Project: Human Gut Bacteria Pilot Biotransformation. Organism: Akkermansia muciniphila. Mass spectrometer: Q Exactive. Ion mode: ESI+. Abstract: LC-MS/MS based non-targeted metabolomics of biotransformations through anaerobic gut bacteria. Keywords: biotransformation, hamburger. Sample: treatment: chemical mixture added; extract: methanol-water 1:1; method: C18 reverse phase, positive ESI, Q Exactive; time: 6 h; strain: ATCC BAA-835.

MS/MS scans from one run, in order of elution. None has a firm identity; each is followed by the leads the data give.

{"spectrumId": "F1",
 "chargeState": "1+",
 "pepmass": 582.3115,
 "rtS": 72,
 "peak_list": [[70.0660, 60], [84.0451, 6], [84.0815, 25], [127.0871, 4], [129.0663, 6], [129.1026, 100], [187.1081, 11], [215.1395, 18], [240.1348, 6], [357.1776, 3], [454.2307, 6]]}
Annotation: Low-mass fragments fit 129.1026 C6H13N2O+, 129.0663 C5H9N2O2+, 84.0815 C5H10N+, 84.0451 C4H6NO+, 70.0660 C4H8N+. Possible markers: 84.0815 (lysine or pipecolate immonium), 70.0660 (proline immonium).

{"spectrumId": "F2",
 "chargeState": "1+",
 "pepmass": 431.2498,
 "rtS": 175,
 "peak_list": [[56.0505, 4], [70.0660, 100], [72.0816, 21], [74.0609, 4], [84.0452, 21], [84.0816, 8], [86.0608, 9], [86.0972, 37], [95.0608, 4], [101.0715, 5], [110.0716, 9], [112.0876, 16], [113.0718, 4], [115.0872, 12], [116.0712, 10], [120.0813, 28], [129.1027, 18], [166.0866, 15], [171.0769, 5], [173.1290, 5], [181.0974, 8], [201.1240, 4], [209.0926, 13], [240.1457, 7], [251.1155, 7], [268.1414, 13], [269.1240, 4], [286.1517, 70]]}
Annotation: Low-mass fragments fit 129.1027 C6H13N2O+, 120.0813 C8H10N+, 116.0712 C5H10NO2+, 115.0872 C5H11N2O+, 112.0876 C5H10N3+, 110.0716 C5H8N3+, 101.0715 C4H9N2O+, 86.0972 C5H12N+, 86.0608 C4H8NO+, 84.0816 C5H10N+, 84.0452 C4H6NO+, 72.0816 C4H10N+, 70.0660 C4H8N+. Possible markers: 120.0813 (phenylalanine immonium), 86.0972 (leucine or isoleucine immonium), 84.0452 (glutamate or glutamine fragment).

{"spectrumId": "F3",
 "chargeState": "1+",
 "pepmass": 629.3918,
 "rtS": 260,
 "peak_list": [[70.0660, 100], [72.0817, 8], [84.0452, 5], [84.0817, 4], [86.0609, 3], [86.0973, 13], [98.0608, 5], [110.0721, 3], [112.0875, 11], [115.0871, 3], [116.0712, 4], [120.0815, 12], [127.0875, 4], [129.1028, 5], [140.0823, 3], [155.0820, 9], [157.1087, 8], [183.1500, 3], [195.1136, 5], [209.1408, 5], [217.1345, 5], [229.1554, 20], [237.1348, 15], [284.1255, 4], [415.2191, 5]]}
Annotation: Low-mass fragments fit 157.1087 C6H13N4O+, 155.0820 C7H11N2O2+, 129.1028 C6H13N2O+, 120.0815 C8H10N+, 112.0875 C5H10N3+, 86.0973 C5H12N+, 72.0817 C4H10N+, 70.0660 C4H8N+. Possible markers: 70.0660 (proline immonium).

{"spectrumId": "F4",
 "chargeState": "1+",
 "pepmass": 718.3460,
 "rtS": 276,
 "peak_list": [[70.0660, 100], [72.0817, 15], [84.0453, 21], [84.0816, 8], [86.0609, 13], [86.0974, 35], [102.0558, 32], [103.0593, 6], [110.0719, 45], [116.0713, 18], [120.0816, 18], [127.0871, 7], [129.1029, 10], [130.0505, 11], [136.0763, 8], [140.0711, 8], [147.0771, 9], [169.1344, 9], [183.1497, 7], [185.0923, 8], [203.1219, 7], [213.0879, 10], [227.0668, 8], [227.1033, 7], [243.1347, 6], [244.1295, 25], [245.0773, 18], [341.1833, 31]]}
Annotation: Low-mass fragments fit 169.1344 C9H17N2O+, 147.0771 C5H11N2O3+, 140.0711 C7H10NO2+, 136.0763 C8H10NO+, 130.0505 C5H8NO3+, 129.1029 C6H13N2O+, 127.0871 C6H11N2O+, 120.0816 C8H10N+, 116.0713 C5H10NO2+, 110.0719 C5H8N3+, 102.0558 C4H8NO2+, 86.0974 C5H12N+, 86.0609 C4H8NO+, 84.0816 C5H10N+, 84.0453 C4H6NO+, 70.0660 C4H8N+. Possible markers: 120.0816 (phenylalanine immonium), 110.0719 (histidine immonium), 86.0974 (leucine or isoleucine immonium).

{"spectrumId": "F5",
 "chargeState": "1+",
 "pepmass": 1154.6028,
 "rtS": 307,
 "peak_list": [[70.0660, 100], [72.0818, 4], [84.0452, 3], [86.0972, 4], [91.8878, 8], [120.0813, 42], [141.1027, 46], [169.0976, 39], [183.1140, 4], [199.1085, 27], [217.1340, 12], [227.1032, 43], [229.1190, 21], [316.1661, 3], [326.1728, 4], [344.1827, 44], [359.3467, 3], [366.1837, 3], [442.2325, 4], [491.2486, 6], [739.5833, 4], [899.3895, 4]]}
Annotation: Low-mass fragments fit 169.0976 C8H13N2O2+, 141.1027 C7H13N2O+, 120.0813 C8H10N+, 70.0660 C4H8N+. Possible markers: 120.0813 (phenylalanine immonium), 70.0660 (proline immonium).

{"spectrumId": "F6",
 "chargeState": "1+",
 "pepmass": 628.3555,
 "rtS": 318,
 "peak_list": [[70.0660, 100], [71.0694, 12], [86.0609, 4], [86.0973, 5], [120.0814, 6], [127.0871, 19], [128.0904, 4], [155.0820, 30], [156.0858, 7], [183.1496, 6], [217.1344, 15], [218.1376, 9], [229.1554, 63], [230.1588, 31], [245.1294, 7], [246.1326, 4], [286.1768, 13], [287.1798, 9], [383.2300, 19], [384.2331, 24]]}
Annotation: Ion formula probably C32H47N6O7+. What was isolated is the M+1 isotope of that ion. Confidence 0.73.

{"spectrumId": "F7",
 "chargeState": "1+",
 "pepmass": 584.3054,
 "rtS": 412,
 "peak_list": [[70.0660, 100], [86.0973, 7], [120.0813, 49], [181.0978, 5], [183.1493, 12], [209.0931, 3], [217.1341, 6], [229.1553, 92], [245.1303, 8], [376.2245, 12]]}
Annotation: Low-mass fragments fit 120.0813 C8H10N+, 86.0973 C5H12N+, 70.0660 C4H8N+. Possible markers: 120.0813 (phenylalanine immonium), 70.0660 (proline immonium).
